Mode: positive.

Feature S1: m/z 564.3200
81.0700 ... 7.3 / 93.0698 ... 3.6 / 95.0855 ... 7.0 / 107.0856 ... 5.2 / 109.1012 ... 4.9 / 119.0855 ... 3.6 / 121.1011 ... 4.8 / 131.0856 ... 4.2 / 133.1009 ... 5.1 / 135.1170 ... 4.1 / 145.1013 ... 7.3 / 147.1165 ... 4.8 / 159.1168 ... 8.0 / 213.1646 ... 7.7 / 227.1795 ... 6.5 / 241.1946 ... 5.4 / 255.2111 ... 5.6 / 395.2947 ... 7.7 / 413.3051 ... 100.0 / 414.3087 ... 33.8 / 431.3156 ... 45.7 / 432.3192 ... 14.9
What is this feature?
Ion C27H50NO9S+, likely [M+NH4]+ of C27H46O9S; structure open. RT 229 s.

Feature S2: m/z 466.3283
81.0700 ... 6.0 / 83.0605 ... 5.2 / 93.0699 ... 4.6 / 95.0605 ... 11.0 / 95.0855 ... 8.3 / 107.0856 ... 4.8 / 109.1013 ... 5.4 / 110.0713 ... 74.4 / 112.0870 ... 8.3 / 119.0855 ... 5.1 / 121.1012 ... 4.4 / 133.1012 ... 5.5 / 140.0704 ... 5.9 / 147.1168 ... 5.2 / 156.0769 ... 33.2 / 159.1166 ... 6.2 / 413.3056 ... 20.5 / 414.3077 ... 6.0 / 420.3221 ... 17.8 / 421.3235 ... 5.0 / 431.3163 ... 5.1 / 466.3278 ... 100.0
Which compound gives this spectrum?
Ion formula probably C25H44N3O5+. RT 230 s.
Peak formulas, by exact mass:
81.0700 = C6H9+
83.0605 = C4H7N2+
93.0699 = C7H9+
95.0605 = C5H7N2+
95.0855 = C7H11+
107.0856 = C8H11+
109.1013 = C8H13+
110.0713 = C5H8N3+
112.0870 = C5H10N3+
119.0855 = C9H11+
140.0704 = C7H10NO2+
147.1168 = C11H15+
156.0769 = C6H10N3O2+
159.1166 = C12H15+
413.3056 = C25H39N3O2+•
420.3221 = C24H42N3O3+
466.3278 = C25H44N3O5+ precursor
Ranked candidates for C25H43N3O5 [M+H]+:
O=C(O)CCCCCCCCCCCCCCCCCC(=O)NC(Cc1cnc[nH]1)C(=O)O (in silico) (0.10)
not listed (0.90)

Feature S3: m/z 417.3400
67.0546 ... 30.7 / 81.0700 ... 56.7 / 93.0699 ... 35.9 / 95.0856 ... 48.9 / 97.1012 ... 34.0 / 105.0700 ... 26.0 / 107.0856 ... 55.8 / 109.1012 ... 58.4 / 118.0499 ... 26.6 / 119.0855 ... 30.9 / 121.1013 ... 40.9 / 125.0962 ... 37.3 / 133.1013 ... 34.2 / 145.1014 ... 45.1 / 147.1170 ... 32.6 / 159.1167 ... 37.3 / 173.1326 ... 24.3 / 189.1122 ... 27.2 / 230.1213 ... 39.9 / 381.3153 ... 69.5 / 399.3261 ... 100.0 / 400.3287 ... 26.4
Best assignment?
Ion C27H45O3+, likely [M+H-2H2O]+ of C27H48O5; structure open. Likely class: Steroids and steroid derivatives. RT 230 s.
Peak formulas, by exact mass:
67.0546 = C5H7+
81.0700 = C6H9+
93.0699 = C7H9+
95.0856 = C7H11+
97.1012 = C7H13+
105.0700 = C8H9+
107.0856 = C8H11+
109.1012 = C8H13+
119.0855 = C9H11+
125.0962 = C8H13O+
145.1014 = C11H13+
147.1170 = C11H15+
159.1167 = C12H15+
173.1326 = C13H17+
381.3153 = C27H41O+
399.3261 = C27H43O2+
Ranked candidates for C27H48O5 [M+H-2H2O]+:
CC(CO)CC(O)CC(C)C1CCC2C3C(O)CC4CC(O)CCC4(C)C3CC(O)C12C (0.06)
Latimerol, CC(CCCC(CO)CO)C1CCC2C3C(O)CC4CC(O)CCC4(C)C3CC(O)C12C (0.05)
5beta-Bufol, CC(CCCC(C)(O)CO)C1CCC2C3C(O)CC4CC(O)CCC4(C)C3CC(O)C12C (0.04)
not listed (0.85)

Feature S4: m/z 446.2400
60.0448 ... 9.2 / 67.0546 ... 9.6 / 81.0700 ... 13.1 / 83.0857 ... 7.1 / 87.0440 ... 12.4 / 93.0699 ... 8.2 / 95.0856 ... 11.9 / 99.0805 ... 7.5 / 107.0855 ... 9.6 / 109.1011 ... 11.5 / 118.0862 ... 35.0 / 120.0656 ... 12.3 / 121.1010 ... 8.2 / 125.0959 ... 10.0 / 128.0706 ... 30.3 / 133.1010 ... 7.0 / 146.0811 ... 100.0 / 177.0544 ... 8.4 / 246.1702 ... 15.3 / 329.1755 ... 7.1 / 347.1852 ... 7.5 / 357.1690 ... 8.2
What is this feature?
By mass alone: 146.0811 C6H12NO3+, 120.0656 C4H10NO3+, 118.0862 C5H12NO2+, 109.1011 C8H13+, 107.0855 C8H11+, 95.0856 C7H11+, 93.0699 C7H9+, 87.0440 C4H7O2+, 83.0857 C6H11+, 81.0700 C6H9+, 67.0546 C5H7+, 60.0448 C2H6NO+. Tentative formulas, best first: C21H36NO9+, score 0.32. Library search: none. RT 230 s.

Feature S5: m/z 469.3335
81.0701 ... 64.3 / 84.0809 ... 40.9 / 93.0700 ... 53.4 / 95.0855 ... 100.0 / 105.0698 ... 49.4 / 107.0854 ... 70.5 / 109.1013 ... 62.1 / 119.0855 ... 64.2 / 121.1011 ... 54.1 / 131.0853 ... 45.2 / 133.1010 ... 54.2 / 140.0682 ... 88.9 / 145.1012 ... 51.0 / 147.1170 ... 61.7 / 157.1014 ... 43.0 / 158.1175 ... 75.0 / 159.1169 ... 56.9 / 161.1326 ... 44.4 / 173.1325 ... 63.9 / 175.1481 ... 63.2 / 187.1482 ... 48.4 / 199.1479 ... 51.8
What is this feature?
By mass alone: 173.1325 C13H17+, 161.1326 C12H17+, 159.1169 C12H15+, 157.1014 C12H13+, 147.1170 C11H15+, 145.1012 C11H13+, 131.0853 C10H11+, 119.0855 C9H11+, 109.1013 C8H13+, 107.0854 C8H11+, 105.0698 C8H9+, 95.0855 C7H11+, 93.0700 C7H9+, 84.0809 C5H10N+, 81.0701 C6H9+. Formula: undetermined. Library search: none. RT 231 s.

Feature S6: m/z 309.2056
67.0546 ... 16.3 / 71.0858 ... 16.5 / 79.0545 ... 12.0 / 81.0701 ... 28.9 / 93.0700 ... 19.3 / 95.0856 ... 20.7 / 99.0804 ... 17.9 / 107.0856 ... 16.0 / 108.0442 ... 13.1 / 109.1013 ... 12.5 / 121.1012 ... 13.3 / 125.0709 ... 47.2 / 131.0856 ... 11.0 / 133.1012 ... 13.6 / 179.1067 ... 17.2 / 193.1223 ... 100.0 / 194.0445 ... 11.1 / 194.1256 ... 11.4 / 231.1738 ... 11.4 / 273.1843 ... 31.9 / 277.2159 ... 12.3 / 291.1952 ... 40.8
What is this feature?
A weak lead: FA 18:4;O2, C18H28O4, [M+H]+. RT 231 s.
Peak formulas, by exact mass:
67.0546 = C5H7+
71.0858 = C5H11+
79.0545 = C6H7+
81.0701 = C6H9+
93.0700 = C7H9+
95.0856 = C7H11+
99.0804 = C6H11O+
107.0856 = C8H11+
109.1013 = C8H13+
131.0856 = C10H11+
179.1067 = C11H15O2+
193.1223 = C12H17O2+
231.1738 = C16H23O+
273.1843 = C18H25O2+
291.1952 = C18H27O3+

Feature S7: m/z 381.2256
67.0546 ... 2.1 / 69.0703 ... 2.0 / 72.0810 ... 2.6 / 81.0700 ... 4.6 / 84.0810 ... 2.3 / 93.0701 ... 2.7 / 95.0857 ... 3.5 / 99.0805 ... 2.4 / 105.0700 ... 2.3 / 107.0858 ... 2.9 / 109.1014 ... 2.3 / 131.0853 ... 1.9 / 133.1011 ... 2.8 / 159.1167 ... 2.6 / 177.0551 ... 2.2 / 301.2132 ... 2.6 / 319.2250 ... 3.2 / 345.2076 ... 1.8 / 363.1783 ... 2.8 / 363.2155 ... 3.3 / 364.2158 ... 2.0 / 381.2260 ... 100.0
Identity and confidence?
Mass differences fit H2O to 363.2155. By mass alone: 159.1167 C12H15+, 131.0853 C10H11+, 109.1014 C8H13+, 107.0858 C8H11+, 105.0700 C8H9+, 95.0857 C7H11+, 93.0701 C7H9+, 84.0810 C5H10N+, 81.0700 C6H9+, 72.0810 C4H10N+, 69.0703 C5H9+, 67.0546 C5H7+. Formula: undetermined. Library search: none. RT 232 s.

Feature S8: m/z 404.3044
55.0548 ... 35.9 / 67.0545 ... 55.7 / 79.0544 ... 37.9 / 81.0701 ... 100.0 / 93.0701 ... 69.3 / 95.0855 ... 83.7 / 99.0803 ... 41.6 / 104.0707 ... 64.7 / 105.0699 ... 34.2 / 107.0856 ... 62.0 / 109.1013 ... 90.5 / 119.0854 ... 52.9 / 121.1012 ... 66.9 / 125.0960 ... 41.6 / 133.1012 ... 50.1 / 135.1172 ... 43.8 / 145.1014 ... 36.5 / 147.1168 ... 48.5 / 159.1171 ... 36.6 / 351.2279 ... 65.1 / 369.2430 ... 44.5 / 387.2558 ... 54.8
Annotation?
By mass alone: 159.1171 C12H15+, 147.1168 C11H15+, 145.1014 C11H13+, 135.1172 C10H15+, 119.0854 C9H11+, 109.1013 C8H13+, 107.0856 C8H11+, 105.0699 C8H9+, 104.0707 C4H10NO2+, 95.0855 C7H11+, 93.0701 C7H9+, 81.0701 C6H9+, 79.0544 C6H7+, 67.0545 C5H7+, 55.0548 C4H7+. Formula: undetermined. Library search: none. RT 232 s.

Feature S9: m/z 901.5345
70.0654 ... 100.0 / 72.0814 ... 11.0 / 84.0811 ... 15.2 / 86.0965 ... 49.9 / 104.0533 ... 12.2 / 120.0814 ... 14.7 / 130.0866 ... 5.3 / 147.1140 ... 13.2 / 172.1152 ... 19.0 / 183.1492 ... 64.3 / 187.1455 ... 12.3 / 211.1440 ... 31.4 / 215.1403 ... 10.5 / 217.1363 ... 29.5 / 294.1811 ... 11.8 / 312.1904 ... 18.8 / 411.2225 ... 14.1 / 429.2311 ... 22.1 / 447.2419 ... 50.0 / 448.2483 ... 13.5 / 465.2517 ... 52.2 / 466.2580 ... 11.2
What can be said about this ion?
By mass alone: 120.0814 C8H10N+, 86.0965 C5H12N+, 84.0811 C5H10N+, 72.0814 C4H10N+, 70.0654 C4H8N+. Formula: undetermined. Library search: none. RT 233 s.

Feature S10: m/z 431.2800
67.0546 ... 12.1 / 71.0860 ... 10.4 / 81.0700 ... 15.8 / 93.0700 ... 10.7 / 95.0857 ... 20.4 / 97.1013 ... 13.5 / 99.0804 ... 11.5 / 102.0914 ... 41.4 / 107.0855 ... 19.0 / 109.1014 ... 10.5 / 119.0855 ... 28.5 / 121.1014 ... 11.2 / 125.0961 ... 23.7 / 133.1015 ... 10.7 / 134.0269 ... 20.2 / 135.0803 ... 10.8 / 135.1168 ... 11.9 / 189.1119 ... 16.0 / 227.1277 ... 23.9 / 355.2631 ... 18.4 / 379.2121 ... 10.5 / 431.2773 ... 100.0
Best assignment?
By mass alone: 135.1168 C10H15+, 119.0855 C9H11+, 109.1014 C8H13+, 107.0855 C8H11+, 97.1013 C7H13+, 95.0857 C7H11+, 93.0700 C7H9+, 81.0700 C6H9+, 71.0860 C5H11+, 67.0546 C5H7+. Formula: undetermined. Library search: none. RT 234 s.

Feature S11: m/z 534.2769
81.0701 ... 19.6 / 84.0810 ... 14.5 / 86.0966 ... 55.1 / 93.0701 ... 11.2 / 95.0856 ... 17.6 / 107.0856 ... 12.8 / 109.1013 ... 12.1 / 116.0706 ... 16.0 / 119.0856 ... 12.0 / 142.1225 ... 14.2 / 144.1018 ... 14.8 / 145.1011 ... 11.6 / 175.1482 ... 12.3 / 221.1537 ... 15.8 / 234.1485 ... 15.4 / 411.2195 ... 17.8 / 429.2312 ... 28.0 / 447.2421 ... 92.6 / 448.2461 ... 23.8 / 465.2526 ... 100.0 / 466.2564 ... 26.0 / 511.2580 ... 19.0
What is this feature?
By mass alone: 145.1011 C11H13+, 119.0856 C9H11+, 116.0706 C5H10NO2+, 109.1013 C8H13+, 107.0856 C8H11+, 95.0856 C7H11+, 93.0701 C7H9+, 86.0966 C5H12N+, 84.0810 C5H10N+, 81.0701 C6H9+. Formula: undetermined. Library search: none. RT 234 s.

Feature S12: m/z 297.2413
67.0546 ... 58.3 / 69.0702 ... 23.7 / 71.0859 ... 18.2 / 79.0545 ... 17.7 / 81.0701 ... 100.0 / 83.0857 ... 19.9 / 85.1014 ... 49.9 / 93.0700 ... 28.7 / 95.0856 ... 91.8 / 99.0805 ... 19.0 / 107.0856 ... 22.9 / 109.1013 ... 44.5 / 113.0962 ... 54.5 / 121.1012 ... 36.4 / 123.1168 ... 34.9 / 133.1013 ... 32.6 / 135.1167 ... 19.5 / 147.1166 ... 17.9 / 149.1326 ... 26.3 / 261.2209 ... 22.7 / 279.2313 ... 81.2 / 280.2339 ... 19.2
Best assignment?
Ion formula probably C18H33O3+. This scan alone may not settle the call. RT 235 s.
Peak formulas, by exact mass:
67.0546 = C5H7+
69.0702 = C5H9+
71.0859 = C5H11+
79.0545 = C6H7+
81.0701 = C6H9+
83.0857 = C6H11+
85.1014 = C6H13+
93.0700 = C7H9+
95.0856 = C7H11+
99.0805 = C6H11O+
107.0856 = C8H11+
109.1013 = C8H13+
113.0962 = C7H13O+
123.1168 = C9H15+
135.1167 = C10H15+
147.1166 = C11H15+
149.1326 = C11H17+
261.2209 = C18H29O+
279.2313 = C18H31O2+

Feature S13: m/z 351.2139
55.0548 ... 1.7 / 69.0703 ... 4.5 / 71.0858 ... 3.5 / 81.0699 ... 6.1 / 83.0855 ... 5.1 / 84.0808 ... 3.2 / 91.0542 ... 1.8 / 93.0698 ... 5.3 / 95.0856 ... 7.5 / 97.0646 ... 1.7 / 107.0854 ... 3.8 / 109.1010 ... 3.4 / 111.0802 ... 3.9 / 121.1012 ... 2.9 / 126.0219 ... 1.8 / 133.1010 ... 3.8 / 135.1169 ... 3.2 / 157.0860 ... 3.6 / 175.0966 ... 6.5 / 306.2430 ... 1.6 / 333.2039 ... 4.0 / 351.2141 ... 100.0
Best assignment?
Mass differences fit H2O to 333.2039. By mass alone: 135.1169 C10H15+, 109.1010 C8H13+, 107.0854 C8H11+, 95.0856 C7H11+, 93.0698 C7H9+, 91.0542 C7H7+, 84.0808 C5H10N+, 83.0855 C6H11+, 81.0699 C6H9+, 71.0858 C5H11+, 69.0703 C5H9+, 55.0548 C4H7+. Tentative formulas, best first: C15H31N2O7+, score 0.21. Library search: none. RT 235 s.

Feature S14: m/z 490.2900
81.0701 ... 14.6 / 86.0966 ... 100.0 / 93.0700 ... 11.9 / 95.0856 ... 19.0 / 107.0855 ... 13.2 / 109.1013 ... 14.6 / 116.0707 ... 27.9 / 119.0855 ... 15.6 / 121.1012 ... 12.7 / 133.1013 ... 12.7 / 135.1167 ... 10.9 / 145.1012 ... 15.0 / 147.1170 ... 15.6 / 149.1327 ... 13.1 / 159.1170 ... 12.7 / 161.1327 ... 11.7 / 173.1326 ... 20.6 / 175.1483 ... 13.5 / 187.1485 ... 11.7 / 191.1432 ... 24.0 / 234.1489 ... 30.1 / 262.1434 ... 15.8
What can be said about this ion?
Ion C26H40N3O6+, likely [M+H]+ of C26H39N3O6; structure open. Likely class: Carboxylic acids and derivatives. RT 236 s.
Peak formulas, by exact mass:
81.0701 = C6H9+
86.0966 = C5H12N+
93.0700 = C7H9+
95.0856 = C7H11+
107.0855 = C8H11+
109.1013 = C8H13+
116.0707 = C5H10NO2+
119.0855 = C9H11+
135.1167 = C10H15+
145.1012 = C11H13+
147.1170 = C11H15+
149.1327 = C11H17+
159.1170 = C12H15+
161.1327 = C12H17+
173.1326 = C13H17+
175.1483 = C13H19+
187.1485 = C14H19+
191.1432 = C13H19O+
234.1489 = C14H20NO2+
262.1434 = C15H20NO3+

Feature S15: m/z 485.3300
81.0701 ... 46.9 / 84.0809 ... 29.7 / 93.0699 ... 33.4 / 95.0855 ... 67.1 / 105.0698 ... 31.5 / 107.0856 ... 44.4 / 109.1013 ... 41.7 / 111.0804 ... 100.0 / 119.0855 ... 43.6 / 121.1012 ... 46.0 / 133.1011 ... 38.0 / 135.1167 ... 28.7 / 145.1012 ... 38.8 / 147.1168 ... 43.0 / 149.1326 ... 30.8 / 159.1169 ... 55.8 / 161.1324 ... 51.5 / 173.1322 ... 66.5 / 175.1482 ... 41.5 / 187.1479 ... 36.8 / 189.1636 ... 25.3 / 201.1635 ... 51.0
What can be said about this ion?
By mass alone: 173.1322 C13H17+, 161.1324 C12H17+, 159.1169 C12H15+, 149.1326 C11H17+, 147.1168 C11H15+, 145.1012 C11H13+, 135.1167 C10H15+, 119.0855 C9H11+, 109.1013 C8H13+, 107.0856 C8H11+, 105.0698 C8H9+, 95.0855 C7H11+, 93.0699 C7H9+, 84.0809 C5H10N+, 81.0701 C6H9+. Formula: undetermined. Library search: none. RT 236 s.

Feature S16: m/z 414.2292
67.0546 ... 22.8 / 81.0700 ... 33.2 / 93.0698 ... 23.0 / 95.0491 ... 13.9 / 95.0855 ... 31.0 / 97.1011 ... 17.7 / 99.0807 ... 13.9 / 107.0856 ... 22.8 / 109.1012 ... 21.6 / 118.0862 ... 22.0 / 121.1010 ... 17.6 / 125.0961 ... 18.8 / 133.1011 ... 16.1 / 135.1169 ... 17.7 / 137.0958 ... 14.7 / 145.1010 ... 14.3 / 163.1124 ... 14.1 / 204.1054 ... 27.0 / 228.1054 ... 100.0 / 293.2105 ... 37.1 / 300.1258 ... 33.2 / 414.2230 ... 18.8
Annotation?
By mass alone: 145.1010 C11H13+, 135.1169 C10H15+, 118.0862 C5H12NO2+, 109.1012 C8H13+, 107.0856 C8H11+, 97.1011 C7H13+, 95.0855 C7H11+, 93.0698 C7H9+, 81.0700 C6H9+, 67.0546 C5H7+. Tentative formulas, best first: C21H36NO5S+, score 0.46. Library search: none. RT 237 s.

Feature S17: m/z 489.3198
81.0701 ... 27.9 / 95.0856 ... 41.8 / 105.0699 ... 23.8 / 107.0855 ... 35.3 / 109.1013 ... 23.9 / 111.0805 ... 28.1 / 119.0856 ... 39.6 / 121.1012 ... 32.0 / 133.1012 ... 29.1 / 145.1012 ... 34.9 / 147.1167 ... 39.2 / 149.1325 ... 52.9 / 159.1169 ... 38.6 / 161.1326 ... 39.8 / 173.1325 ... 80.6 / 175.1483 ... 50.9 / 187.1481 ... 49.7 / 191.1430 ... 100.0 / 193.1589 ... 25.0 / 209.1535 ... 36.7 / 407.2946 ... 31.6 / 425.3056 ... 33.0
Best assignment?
Mass differences fit CH2O2 + H2O to 425.3056. By mass alone: 173.1325 C13H17+, 161.1326 C12H17+, 159.1169 C12H15+, 149.1325 C11H17+, 147.1167 C11H15+, 145.1012 C11H13+, 119.0856 C9H11+, 109.1013 C8H13+, 107.0855 C8H11+, 105.0699 C8H9+, 95.0856 C7H11+, 81.0701 C6H9+. Formula: undetermined. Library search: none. RT 238 s.

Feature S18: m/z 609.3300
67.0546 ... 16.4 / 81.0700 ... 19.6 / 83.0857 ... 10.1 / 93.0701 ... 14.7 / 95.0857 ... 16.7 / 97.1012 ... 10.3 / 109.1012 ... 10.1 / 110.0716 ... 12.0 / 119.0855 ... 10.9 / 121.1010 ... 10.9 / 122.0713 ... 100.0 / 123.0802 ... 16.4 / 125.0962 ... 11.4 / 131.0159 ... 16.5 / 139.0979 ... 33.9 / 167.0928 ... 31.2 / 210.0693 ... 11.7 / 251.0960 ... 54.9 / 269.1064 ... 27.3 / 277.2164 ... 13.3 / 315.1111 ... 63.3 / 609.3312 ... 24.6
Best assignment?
Ion formula probably C33H45N4O7+. This scan alone may not settle the call. RT 238 s.
Peak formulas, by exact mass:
67.0546 = C5H7+
81.0700 = C6H9+
83.0857 = C6H11+
93.0701 = C7H9+
95.0857 = C7H11+
97.1012 = C7H13+
109.1012 = C8H13+
110.0716 = C5H8N3+
119.0855 = C9H11+
122.0713 = C6H8N3+
123.0802 = C8H11O+
125.0962 = C8H13O+
139.0979 = C6H11N4+
167.0928 = C7H11N4O+
251.0960 = C16H13NO2+•
269.1064 = C19H13N2+
277.2164 = C18H29O2+
609.3312 = C33H45N4O7+ precursor

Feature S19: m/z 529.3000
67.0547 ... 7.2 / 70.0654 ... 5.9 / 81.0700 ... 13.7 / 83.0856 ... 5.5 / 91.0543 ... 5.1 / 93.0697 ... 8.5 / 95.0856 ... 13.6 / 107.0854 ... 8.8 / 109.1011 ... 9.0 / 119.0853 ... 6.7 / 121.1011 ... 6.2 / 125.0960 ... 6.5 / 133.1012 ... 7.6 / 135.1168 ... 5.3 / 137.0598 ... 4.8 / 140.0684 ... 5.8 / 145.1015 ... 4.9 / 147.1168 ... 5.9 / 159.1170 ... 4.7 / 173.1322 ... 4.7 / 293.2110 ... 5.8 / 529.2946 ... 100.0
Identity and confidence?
By mass alone: 159.1170 C12H15+, 147.1168 C11H15+, 145.1015 C11H13+, 135.1168 C10H15+, 119.0853 C9H11+, 109.1011 C8H13+, 107.0854 C8H11+, 95.0856 C7H11+, 93.0697 C7H9+, 91.0543 C7H7+, 83.0856 C6H11+, 81.0700 C6H9+, 70.0654 C4H8N+, 67.0547 C5H7+. Formula: undetermined. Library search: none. RT 238 s.

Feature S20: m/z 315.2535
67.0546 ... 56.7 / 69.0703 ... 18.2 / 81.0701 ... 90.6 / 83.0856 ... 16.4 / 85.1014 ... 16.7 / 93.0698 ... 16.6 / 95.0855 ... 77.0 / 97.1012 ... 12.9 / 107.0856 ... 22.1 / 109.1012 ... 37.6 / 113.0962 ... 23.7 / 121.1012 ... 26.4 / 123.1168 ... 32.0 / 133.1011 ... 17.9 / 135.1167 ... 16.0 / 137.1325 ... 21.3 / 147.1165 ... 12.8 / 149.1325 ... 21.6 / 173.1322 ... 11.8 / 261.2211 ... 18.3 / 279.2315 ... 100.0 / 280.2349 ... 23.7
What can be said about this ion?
Ion C18H35O4+, likely [M+H]+ of C18H34O4; structure open. Likely class: Fatty Acyls. RT 238 s.
Peak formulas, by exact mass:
67.0546 = C5H7+
69.0703 = C5H9+
81.0701 = C6H9+
83.0856 = C6H11+
85.1014 = C6H13+
93.0698 = C7H9+
95.0855 = C7H11+
97.1012 = C7H13+
107.0856 = C8H11+
109.1012 = C8H13+
113.0962 = C7H13O+
123.1168 = C9H15+
135.1167 = C10H15+
137.1325 = C10H17+
147.1165 = C11H15+
149.1325 = C11H17+
173.1322 = C13H17+
261.2211 = C18H29O+
279.2315 = C18H31O2+

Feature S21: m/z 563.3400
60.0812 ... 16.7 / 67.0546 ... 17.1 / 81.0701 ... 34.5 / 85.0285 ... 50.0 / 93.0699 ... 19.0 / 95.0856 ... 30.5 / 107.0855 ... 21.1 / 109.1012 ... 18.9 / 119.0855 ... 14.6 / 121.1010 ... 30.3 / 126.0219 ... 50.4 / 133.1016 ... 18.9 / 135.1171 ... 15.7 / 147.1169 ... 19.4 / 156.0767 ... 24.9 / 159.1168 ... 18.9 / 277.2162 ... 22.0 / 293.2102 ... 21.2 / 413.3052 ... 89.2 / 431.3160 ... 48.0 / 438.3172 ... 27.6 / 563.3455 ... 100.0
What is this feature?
By mass alone: 159.1168 C12H15+, 147.1169 C11H15+, 135.1171 C10H15+, 119.0855 C9H11+, 109.1012 C8H13+, 107.0855 C8H11+, 95.0856 C7H11+, 93.0699 C7H9+, 85.0285 C4H5O2+, 81.0701 C6H9+, 67.0546 C5H7+, 60.0812 C3H10N+. Formula: undetermined. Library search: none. RT 238 s.

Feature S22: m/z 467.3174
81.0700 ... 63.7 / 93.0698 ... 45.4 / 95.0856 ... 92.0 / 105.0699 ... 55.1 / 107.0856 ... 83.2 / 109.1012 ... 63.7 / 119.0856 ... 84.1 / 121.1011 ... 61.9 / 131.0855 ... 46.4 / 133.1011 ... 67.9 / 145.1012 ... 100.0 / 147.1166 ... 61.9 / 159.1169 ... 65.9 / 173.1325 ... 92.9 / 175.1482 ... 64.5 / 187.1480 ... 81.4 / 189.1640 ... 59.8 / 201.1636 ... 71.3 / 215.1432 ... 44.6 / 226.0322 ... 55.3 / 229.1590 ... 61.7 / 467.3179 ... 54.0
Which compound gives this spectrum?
By mass alone: 173.1325 C13H17+, 159.1169 C12H15+, 147.1166 C11H15+, 145.1012 C11H13+, 131.0855 C10H11+, 119.0856 C9H11+, 109.1012 C8H13+, 107.0856 C8H11+, 105.0699 C8H9+, 95.0856 C7H11+, 93.0698 C7H9+, 81.0700 C6H9+. Tentative formulas, best first: C31H39N4+, score 0.09. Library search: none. RT 239 s.

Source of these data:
Species: Mus musculus
MS platform: Q Exactive
Preparation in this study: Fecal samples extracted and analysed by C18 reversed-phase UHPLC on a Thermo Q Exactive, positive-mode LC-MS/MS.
Sample: strain: C57BL/6N; time: before sleep disruption; medium: regular chow diet; latitude and longitude as deposited: 42.06 N, 87.67 W; material: feces; method: C18 RP UHPLC, Q Exactive, positive mode; treatment: control (no sleep disruption)
Project: ONR MouseStudy
Accession: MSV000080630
